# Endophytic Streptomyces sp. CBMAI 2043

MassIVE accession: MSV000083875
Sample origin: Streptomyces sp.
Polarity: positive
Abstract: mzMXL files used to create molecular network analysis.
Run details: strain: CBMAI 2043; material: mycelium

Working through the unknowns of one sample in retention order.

{"id": 1, "charge": "1+", "retention_time_s": 788, "precursor": 297.1058, "productMz": [58.0646, 73.0642, 116.0702, 134.0808, 136.0395, 164.0350, 164.1076, 214.9170, 241.1695, 243.1499, 256.1185, 258.1848, 269.1649, 282.1343], "intensity": [12, 35, 12, 16, 100, 40, 8, 8, 35, 8, 9, 10, 25, 13], "label": ["C3H8N+", "C4H9O+", "C5H10NO2+", "C5H12NO3+", "C7H6NO2+", "C8H6NO3+", "C10H14NO+", "", "", "", "", "", "", ""]}
Call: Tentatively COC(=O)C(NC(=O)c1cccc(NC=O)c1O)C(C)O or a related isomer (C13H16N2O6, [M+H]+).
Structure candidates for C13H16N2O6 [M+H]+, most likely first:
  COC(=O)C(NC(=O)c1cccc(NC=O)c1O)C(C)O (0.43)
  COCCNC(=O)COC(=O)Cc1ccccc1[N+](=O)[O-] (0.06)
  not listed (0.51)

{"id": 2, "charge": "1+", "retention_time_s": 798, "precursor": 121.0498, "productMz": [56.9644, 67.0292, 70.0665, 79.0551, 80.0499, 94.0404, 95.0425, 107.0741, 108.0788, 109.0869, 121.0514], "intensity": [6, 10, 3, 4, 5, 49, 4, 4, 4, 9, 100], "label": ["", "C3H3N2+ (C2H2N2 lost)", "", "", "", "C4H4N3+ (HCN lost)", "", "", "", "", "C5H5N4+ precursor"]}
Call: C5H5N4+; most likely C5H4N4 as [M+H]+. No structure assigned. This spectrum alone may not be enough to confirm it.
Structure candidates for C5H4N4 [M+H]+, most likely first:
  Purine, c1ncc2nc[nH]c2n1 (0.27)
  1H-pyrrolo[2,3-d]imidazol-5-imine, N=C1C=c2[nH]cnc2=N1 (0.04)
  2-(1H-azirin-2-yl)-1,3,5-triazine, C1=C(c2ncncn2)N1 (0.03)
  2,4,7,8-tetrazabicyclo[4.2.1]nona-1(8),2,4,6(9)-tetraene, C1=NC=Nc2cc1[nH]n2 (0.03)
  not listed (0.63)

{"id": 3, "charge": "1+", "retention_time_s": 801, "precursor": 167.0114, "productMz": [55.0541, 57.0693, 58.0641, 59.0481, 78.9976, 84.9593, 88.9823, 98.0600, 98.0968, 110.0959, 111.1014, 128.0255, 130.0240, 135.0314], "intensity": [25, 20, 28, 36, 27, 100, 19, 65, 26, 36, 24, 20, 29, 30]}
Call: Low-mass fragments fit 55.0541 C4H7+.

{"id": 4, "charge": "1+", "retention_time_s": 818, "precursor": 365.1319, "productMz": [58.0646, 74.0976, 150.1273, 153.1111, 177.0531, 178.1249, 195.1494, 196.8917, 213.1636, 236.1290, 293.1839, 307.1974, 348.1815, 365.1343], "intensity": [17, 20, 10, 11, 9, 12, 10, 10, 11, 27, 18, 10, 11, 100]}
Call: Low-mass fragments fit 150.1273 C10H16N+, 58.0646 C3H8N+.

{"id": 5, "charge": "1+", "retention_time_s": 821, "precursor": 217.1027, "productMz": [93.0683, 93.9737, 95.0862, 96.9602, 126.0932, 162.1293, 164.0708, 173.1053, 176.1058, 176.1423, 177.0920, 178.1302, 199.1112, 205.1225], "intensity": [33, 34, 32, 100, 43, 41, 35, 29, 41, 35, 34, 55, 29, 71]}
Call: Low-mass fragments fit 95.0862 C7H11+.

{"id": 6, "charge": "1+", "retention_time_s": 823, "precursor": 121.0498, "productMz": [56.9652, 61.0075, 63.0256, 67.0291, 67.0534, 83.0487, 94.0404, 106.0680, 121.0513], "intensity": [10, 3, 2, 11, 2, 7, 43, 2, 100], "label": ["", "", "", "C3H3N2+ (C2H2N2 lost)", "", "", "C4H4N3+ (HCN lost)", "", "C5H5N4+ precursor"]}
Call: Tentatively Purine, c1ncc2nc[nH]c2n1 (C5H4N4, [M+H]+).
Structure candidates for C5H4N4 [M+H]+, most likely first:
  Purine, c1ncc2nc[nH]c2n1 (0.69)
  2,4,7,8-tetrazabicyclo[4.2.1]nona-1(8),2,4,6(9)-tetraene, C1=NC=Nc2cc1[nH]n2 (0.03)
  not listed (0.28)

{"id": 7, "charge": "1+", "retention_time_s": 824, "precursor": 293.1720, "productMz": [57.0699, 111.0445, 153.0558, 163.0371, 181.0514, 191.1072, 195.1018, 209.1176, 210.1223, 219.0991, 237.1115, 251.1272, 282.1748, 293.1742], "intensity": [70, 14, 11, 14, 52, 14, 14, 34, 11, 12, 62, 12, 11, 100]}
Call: Mass differences fit C3H6 to 251.1272, C4H8 to 237.1115. Low-mass fragments fit 111.0445 C6H7O2+, 57.0699 C4H9+.

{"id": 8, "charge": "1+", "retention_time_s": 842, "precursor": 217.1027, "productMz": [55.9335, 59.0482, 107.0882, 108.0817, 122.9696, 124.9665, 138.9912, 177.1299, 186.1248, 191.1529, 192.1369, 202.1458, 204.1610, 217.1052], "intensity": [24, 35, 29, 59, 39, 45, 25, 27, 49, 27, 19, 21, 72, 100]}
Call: Low-mass fragments fit 108.0817 C7H10N+.

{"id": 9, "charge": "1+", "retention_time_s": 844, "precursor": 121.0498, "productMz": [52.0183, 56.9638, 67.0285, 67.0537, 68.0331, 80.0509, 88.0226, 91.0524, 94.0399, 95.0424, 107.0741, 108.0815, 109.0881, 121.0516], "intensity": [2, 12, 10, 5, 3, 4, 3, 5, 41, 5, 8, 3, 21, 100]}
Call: C5H5N4+; most likely C5H4N4 as [M+H]+. No structure assigned.

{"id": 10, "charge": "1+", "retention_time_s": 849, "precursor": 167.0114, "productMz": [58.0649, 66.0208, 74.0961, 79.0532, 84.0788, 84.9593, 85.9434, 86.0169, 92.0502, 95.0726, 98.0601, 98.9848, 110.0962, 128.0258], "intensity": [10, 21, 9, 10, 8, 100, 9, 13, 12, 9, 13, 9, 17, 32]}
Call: Unassigned.

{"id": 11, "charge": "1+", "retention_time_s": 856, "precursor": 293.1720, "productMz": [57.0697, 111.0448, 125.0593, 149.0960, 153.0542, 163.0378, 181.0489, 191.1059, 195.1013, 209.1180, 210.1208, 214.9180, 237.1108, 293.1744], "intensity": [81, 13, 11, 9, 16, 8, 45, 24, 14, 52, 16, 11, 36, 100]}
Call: Ranked ion formulas (unconfirmed): C17H25O4+, score 0.71. The first would be C17H24O4 as [M+H]+. Under C17H25O4+: main product ions: 209.1180 C12H17O3+, 195.1013 C11H15O3+, 191.1059 C12H15O2+, 181.0489 C9H9O4+, 153.0542 C8H9O3+, 149.0960 C10H13O+, 125.0593 C7H9O2+, 111.0448 C6H7O2+, 57.0697 C4H9+. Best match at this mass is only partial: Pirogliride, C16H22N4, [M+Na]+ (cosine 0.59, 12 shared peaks).

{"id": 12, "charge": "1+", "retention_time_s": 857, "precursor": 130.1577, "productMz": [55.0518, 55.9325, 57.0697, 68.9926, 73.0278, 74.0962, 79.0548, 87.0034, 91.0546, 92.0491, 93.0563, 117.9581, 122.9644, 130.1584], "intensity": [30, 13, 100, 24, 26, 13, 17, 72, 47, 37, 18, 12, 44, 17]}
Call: Composition C8H20N+; not identified further. Some main peaks are unassigned, so the spectrum may be mixed.

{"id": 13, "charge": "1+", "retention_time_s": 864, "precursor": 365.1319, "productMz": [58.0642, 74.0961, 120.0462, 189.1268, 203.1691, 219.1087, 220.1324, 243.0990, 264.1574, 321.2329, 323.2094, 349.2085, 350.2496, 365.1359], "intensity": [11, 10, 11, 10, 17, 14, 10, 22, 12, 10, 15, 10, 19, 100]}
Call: Low-mass fragments fit 74.0961 C4H12N+.

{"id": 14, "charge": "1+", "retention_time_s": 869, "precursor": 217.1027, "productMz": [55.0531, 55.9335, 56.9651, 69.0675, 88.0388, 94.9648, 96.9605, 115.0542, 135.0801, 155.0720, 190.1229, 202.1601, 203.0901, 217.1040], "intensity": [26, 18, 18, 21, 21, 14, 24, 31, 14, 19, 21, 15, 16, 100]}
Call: Low-mass fragments fit 115.0542 C9H7+.

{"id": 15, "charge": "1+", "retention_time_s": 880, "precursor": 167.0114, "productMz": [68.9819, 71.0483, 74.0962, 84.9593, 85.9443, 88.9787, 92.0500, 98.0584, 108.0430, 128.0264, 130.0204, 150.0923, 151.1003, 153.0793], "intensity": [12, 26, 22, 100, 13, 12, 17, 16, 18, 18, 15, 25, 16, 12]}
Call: Unknown.

{"id": 16, "charge": "1+", "retention_time_s": 882, "precursor": 121.0498, "productMz": [52.0178, 55.0541, 56.9645, 67.0284, 67.0545, 68.0325, 79.0532, 80.0495, 94.0406, 95.0426, 106.0669, 108.0778, 121.0508], "intensity": [4, 4, 12, 19, 4, 4, 2, 4, 41, 2, 2, 2, 100], "label": ["C3H2N+ (C2H3N3 lost)", "", "", "C3H3N2+ (C2H2N2 lost)", "", "", "", "", "C4H4N3+ (HCN lost)", "", "", "", "C5H5N4+ precursor"]}
Call: C5H5N4+; most likely C5H4N4 as [M+H]+. No structure assigned. This spectrum alone may not be enough to confirm it.
Structure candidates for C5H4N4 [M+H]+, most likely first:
  Purine, c1ncc2nc[nH]c2n1 (0.51)
  not listed (0.49)

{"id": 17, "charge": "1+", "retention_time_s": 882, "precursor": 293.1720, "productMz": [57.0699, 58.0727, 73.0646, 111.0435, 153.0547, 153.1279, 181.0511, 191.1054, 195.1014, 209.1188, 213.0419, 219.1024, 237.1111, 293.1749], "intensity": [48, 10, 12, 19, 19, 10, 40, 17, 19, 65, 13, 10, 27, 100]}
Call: Mass differences fit C4H8 to 237.1111. Low-mass fragments fit 153.1279 C10H17O+, 57.0699 C4H9+.

{"id": 18, "charge": "1+", "retention_time_s": 897, "precursor": 303.2399, "productMz": [58.0647, 73.0643, 98.0961, 150.1283, 151.1317, 152.1078, 213.1532, 228.1750, 244.1684, 261.1978, 265.2535, 285.1942, 285.2342, 303.2430], "intensity": [19, 7, 13, 100, 20, 9, 12, 13, 8, 9, 10, 11, 10, 59], "label": ["C3H8N+", "C4H9O+", "C6H12N+", "C10H16N+", "", "C9H14NO+", "", "C16H22N+ (C3H9NO lost)", "", "", "", "", "C19H29N2+ (H2O lost)", "C19H31N2O+ precursor"]}
Call: C19H31N2O+; most likely C19H30N2O as [M+H]+. No structure assigned.

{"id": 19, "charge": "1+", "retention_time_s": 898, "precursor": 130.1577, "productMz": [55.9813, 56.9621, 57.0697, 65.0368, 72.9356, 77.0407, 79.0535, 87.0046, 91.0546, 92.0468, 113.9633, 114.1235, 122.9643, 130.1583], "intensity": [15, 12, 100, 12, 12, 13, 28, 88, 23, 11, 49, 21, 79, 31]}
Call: Best ion formula, uncertain: C8H20N+. Some main peaks are unassigned, so the spectrum may be mixed.

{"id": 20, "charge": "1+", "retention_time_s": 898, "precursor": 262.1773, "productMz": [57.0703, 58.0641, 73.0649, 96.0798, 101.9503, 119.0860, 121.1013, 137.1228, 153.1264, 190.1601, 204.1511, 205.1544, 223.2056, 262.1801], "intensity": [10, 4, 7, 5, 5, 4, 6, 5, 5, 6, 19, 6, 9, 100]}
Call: Best ion formula, uncertain: C16H24NO2+.

{"id": 21, "charge": "1+", "retention_time_s": 905, "precursor": 121.0498, "productMz": [52.0172, 56.9635, 67.0292, 70.0127, 77.0377, 79.0534, 94.0404, 106.0679, 107.0722, 109.0864, 121.0513], "intensity": [6, 10, 12, 2, 2, 2, 35, 2, 2, 4, 100], "label": ["", "", "C3H3N2+ (C2H2N2 lost)", "", "", "", "C4H4N3+ (HCN lost)", "", "", "", "C5H5N4+ precursor"]}
Call: C5H5N4+; most likely C5H4N4 as [M+H]+. No structure assigned. This spectrum alone may not be enough to confirm it.
Structure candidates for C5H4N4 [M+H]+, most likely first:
  Purine, c1ncc2nc[nH]c2n1 (0.51)
  not listed (0.49)

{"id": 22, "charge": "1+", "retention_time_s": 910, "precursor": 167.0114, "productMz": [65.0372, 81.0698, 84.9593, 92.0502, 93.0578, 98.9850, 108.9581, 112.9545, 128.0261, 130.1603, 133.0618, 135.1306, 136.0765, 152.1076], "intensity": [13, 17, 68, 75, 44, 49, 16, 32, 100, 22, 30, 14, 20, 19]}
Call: Not annotated.

{"id": 23, "charge": "1+", "retention_time_s": 911, "precursor": 293.1720, "productMz": [55.0541, 57.0695, 111.0445, 153.0539, 163.0404, 181.0506, 191.1054, 195.1013, 209.1177, 210.1224, 214.9182, 237.1133, 254.1750, 293.1746], "intensity": [15, 74, 13, 20, 16, 55, 17, 20, 54, 14, 15, 45, 18, 100], "label": ["C4H7+", "C4H9+", "C6H7O2+", "C8H9O3+", "", "C9H9O4+", "", "C11H15O3+ (C6H10O lost)", "C12H17O3+ (C5H8O lost)", "", "", "C13H17O4+ (C4H8 lost)", "", "C17H25O4+ precursor"]}
Call: Best ion formula, uncertain: C17H25O4+. This scan alone may not settle the call.

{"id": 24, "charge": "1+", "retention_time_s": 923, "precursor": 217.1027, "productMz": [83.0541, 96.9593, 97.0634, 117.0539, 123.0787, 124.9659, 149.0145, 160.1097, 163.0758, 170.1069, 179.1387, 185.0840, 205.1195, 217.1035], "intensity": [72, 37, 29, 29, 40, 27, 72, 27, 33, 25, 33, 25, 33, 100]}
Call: Unassigned.

{"id": 25, "charge": "1+", "retention_time_s": 931, "precursor": 303.2399, "productMz": [58.0649, 83.0487, 98.0959, 150.1283, 151.1306, 175.1485, 189.1362, 198.1302, 206.1528, 228.1742, 245.1777, 285.2272, 286.2357, 303.2431], "intensity": [14, 8, 22, 100, 22, 7, 6, 7, 11, 7, 9, 6, 6, 49], "label": ["C3H8N+", "C5H7O+", "C6H12N+", "C10H16N+", "", "C13H19+", "", "", "", "C16H22N+ (C3H9NO lost)", "", "", "", "C19H31N2O+ precursor"]}
Call: C19H31N2O+; most likely C19H30N2O as [M+H]+. No structure assigned.

{"id": 26, "charge": "1+", "retention_time_s": 933, "precursor": 121.0498, "productMz": [52.0169, 53.0373, 56.9645, 67.0285, 79.0169, 79.0532, 80.0493, 94.0398, 95.0429, 95.0861, 121.0509], "intensity": [2, 3, 9, 11, 3, 2, 3, 34, 5, 2, 100], "label": ["", "", "", "C3H3N2+ (C2H2N2 lost)", "", "", "", "C4H4N3+ (HCN lost)", "", "", "C5H5N4+ precursor"]}
Call: Tentatively Purine, c1ncc2nc[nH]c2n1 (C5H4N4, [M+H]+).
Structure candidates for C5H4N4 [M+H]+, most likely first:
  Purine, c1ncc2nc[nH]c2n1 (0.70)
  2,4,7,8-tetrazabicyclo[4.2.1]nona-1(8),2,4,6(9)-tetraene, C1=NC=Nc2cc1[nH]n2 (0.03)
  not listed (0.27)

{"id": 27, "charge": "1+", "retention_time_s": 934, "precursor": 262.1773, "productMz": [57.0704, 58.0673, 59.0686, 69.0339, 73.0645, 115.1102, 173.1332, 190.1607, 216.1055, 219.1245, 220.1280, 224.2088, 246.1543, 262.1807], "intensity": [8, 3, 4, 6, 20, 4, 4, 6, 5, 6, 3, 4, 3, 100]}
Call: C16H24NO2+; most likely C16H23NO2 as [M+H]+. No structure assigned.

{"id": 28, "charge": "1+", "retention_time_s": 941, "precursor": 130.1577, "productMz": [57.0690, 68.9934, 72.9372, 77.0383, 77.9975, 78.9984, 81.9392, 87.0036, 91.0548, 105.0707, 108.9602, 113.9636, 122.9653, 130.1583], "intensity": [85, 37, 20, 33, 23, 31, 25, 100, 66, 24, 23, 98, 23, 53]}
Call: Composition C8H20N+; not identified further. This scan alone may not settle the call. Some main peaks are unassigned, so the spectrum may be mixed.

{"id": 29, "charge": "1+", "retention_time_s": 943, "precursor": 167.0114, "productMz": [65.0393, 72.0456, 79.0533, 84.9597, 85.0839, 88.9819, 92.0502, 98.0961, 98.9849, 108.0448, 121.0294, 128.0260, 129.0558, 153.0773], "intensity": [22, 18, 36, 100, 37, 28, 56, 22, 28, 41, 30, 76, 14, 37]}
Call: Unassigned.
